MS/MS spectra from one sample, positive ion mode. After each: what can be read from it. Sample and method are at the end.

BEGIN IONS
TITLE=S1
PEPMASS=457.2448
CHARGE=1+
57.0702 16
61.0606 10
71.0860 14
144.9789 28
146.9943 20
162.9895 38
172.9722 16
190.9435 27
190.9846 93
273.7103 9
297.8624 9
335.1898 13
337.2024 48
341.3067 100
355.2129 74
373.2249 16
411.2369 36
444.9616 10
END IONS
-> Small ions: 71.0860 C5H11+, 57.0702 C4H9+. It comes off at 1003 s. CE 32.

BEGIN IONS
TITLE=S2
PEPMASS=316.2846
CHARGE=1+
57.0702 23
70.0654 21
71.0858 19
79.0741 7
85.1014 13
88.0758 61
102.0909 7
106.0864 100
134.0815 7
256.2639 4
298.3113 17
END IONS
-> Likely formula C18H37NO3 ([M+H]+, ion C18H38NO3+). Estimated probability 0.70. The spectrum may be mixed. It comes off at 1006 s. CE 32.
Peaks: 256.2639 C16H34NO+ (loss of C2H4O2); 134.0815 C5H12NO3+; 106.0864 C4H12NO2+; 102.0909 C5H12NO+; 88.0758 C4H10NO+; 85.1014 C6H13+; 71.0858 C5H11+; 70.0654 C4H8N+; 57.0702 C4H9+
Chance of each structure for C18H37NO3 [M+H]+: N,N-bis(2-hydroxyethyl)tetradecanamide, CCCCCCCCCCCCCC(=O)N(CCO)CCO, p=0.25; other, p=0.75

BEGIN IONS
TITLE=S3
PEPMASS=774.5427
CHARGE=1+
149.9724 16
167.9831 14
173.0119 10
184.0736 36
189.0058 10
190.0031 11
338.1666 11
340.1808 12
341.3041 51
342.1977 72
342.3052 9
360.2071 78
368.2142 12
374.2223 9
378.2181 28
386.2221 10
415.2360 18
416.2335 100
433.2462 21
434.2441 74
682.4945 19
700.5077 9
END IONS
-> Unassigned. It comes off at 1002 s. CE 32.

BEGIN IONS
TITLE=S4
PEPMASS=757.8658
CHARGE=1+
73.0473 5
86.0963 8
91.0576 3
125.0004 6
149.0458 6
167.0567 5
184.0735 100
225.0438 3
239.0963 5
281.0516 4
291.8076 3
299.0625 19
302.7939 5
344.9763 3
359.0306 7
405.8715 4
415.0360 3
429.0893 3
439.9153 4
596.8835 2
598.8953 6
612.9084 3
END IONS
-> Small ions: 149.0458 C6H5N4O+, 86.0963 C5H12N+. It comes off at 1003 s. CE 32.

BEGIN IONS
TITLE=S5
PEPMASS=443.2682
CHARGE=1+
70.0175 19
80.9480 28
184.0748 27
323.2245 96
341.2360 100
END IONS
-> Tentative formulas, best first: C21H39N4O4S+ 0.14. It comes off at 1004 s. CE 32.

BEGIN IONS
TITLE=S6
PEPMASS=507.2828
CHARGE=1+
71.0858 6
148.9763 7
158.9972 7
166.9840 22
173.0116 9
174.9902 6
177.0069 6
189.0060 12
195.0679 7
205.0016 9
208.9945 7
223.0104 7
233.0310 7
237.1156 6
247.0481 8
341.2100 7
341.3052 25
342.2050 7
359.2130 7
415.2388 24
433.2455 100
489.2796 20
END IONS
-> Small ions: 71.0858 C5H11+. It comes off at 1002 s. CE 32.

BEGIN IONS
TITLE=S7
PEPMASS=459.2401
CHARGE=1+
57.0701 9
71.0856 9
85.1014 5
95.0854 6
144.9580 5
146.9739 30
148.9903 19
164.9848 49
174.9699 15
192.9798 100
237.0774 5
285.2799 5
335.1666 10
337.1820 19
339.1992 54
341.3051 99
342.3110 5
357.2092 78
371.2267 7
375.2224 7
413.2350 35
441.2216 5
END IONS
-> Neutral losses: CH2O2 to 413.2350. Small ions: 95.0854 C7H11+, 71.0856 C5H11+, 57.0701 C4H9+. It comes off at 1003 s. CE 32.

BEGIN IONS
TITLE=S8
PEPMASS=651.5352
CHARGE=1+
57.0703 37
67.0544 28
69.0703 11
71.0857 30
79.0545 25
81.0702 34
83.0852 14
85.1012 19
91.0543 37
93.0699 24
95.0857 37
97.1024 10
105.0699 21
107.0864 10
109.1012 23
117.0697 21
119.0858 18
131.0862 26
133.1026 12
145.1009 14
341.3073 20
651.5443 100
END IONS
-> Tentative formulas, best first: C43H71O4+ 0.81. Under C43H71O4+: fragment formulas: 145.1009 C11H13+, 131.0862 C10H11+, 119.0858 C9H11+, 117.0697 C9H9+, 109.1012 C8H13+, 107.0864 C8H11+, 105.0699 C8H9+, 95.0857 C7H11+, 93.0699 C7H9+, 91.0543 C7H7+, 85.1012 C6H13+, 83.0852 C6H11+, 81.0702 C6H9+, 79.0545 C6H7+, 71.0857 C5H11+, 69.0703 C5H9+, 67.0544 C5H7+, 57.0703 C4H9+. It comes off at 1003 s. CE 32.

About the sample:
Instrument: Thermo Q Exactive HF-X Orbitrap
Study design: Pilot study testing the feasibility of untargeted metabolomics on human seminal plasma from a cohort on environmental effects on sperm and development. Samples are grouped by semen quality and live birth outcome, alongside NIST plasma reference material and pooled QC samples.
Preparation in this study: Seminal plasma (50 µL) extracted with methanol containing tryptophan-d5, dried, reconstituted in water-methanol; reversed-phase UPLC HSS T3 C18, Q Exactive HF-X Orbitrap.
Run type: pooled QC
Sample: material: Seminal plasma; chromatography: Reversed phase; Acquity UPLC HSS T3 C18 (100 x 2.1mm, 1.8um)
Study: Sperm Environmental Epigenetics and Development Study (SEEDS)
